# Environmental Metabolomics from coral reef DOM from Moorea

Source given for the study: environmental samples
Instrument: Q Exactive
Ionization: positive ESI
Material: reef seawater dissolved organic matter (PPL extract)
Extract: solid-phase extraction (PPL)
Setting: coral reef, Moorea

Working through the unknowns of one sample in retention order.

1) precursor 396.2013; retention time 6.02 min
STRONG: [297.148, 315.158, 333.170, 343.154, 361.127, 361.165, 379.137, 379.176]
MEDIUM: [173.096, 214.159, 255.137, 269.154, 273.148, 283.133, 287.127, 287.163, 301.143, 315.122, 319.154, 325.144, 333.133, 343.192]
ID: No formula scored well. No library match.

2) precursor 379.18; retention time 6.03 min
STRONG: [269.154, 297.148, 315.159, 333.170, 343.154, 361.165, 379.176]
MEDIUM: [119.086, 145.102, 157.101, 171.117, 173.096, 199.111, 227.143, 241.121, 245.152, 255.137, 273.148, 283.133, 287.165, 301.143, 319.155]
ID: Probably not a sample metabolite as such: calcium adduct ion, CaC16H34NO4Cl+. (p = 0.55)

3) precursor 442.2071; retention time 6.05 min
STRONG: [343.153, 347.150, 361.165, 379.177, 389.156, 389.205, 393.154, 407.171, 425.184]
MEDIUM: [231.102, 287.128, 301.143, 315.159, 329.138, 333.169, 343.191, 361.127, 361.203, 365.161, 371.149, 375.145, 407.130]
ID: No formula scored well. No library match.

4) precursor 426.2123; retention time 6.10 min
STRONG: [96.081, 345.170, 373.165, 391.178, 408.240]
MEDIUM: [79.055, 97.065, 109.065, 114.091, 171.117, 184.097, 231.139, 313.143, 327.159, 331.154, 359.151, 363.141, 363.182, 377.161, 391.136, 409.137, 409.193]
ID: Low-mass fragments fit 171.117 C13H15+, 114.091 C6H12NO+, 109.065 C7H9O+, 97.065 C6H9O+, 96.081 C6H10N+, 79.055 C6H7+. No formula scored well. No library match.

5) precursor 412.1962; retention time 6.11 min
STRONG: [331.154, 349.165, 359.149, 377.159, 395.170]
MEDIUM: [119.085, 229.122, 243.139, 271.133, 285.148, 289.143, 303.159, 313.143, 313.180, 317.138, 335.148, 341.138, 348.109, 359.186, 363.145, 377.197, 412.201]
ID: Low-mass fragments fit 119.085 C9H11+. No formula scored well. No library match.

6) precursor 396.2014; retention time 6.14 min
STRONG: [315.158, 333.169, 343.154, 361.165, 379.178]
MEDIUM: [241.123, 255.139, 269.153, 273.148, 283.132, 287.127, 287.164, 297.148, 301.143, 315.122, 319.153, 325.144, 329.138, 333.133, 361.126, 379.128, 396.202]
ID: No formula scored well. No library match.

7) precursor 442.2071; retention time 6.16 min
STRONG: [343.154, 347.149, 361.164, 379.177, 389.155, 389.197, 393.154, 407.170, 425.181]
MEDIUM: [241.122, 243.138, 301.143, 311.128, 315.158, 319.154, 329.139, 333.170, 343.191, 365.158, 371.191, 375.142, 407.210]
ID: No formula scored well. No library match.

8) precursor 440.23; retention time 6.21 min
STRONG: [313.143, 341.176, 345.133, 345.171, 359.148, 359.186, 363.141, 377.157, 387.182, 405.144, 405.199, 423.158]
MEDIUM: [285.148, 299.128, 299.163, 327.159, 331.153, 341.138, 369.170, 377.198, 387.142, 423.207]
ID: No formula scored well. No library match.
